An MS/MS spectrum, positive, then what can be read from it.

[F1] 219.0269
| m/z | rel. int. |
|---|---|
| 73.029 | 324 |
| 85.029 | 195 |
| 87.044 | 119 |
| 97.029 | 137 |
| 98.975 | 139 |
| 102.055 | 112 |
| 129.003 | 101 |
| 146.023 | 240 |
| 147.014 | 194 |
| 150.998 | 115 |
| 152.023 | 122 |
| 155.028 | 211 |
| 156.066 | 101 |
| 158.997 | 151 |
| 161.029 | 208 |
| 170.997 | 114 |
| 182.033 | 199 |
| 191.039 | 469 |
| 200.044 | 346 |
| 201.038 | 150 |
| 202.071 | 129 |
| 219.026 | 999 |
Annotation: Best ion formula, uncertain: C6H12KO6+. This scan alone may not settle the call. RT = 0.3 min

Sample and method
Species: Homo sapiens
Acquired on: Q Exactive
Extract: ethanol-water (9:1)
Method: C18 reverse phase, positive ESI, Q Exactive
Material: arm skin swab
Time: day 2
Keywords: SEED, untargeted metabolomics, fecal
